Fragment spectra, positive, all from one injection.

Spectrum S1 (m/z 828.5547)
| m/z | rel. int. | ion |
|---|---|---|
| 828.5465 | 100 | C46H80NNaO8P+ precursor |
| 818.9190 | 7 |  |
| 803.9118 | 5 |  |
| 773.5031 | 10 |  |
| 771.4885 | 11 | C43H73NaO8P+ loss of C3H7N |
| 770.4822 | 18 |  |
| 770.3310 | 6 |  |
| 769.4764 | 38 | C43H71NaO8P+ loss of C3H9N |
| 649.5131 | 7 |  |
| 646.4877 | 27 |  |
| 645.4865 | 24 |  |
| 645.4106 | 7 |  |
| 623.5071 | 15 |  |
| 226.9526 | 5 |  |
| 216.9292 | 7 |  |
| 184.0727 | 16 |  |
| 158.9626 | 11 |  |
| 146.9816 | 29 | C2H5NaO4P+ |
Annotation?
A weak lead: PC 38:6, C46H80NO8P, [M+Na]+. A better scan would help confirm this. Retention time: 14.3 min.

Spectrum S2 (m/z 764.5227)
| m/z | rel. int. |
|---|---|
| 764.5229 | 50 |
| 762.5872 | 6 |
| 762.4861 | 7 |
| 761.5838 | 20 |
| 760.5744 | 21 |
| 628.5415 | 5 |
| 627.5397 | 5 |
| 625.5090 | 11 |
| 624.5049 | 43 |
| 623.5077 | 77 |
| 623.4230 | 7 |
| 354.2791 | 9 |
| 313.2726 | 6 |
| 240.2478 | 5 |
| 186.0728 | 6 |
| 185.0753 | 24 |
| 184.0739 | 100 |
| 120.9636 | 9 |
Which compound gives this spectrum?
Ion formula C43H75NO8P+; adduct and structure open. Retention time: 11.0 min.

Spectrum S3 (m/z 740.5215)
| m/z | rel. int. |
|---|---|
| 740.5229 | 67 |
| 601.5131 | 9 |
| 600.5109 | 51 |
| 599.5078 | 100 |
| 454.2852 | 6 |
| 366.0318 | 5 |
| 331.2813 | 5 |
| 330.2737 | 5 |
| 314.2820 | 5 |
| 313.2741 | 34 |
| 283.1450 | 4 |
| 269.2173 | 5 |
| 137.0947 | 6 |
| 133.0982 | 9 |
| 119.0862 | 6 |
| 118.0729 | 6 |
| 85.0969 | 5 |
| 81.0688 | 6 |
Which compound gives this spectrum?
Ion formula C41H75NO8P+; adduct and structure open. Retention time: 11.4 min.

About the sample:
Organism or sample type: Mus musculus
Mass spectrometer: maXis
Sample metadata: health: autism spectrum disorder model
Study: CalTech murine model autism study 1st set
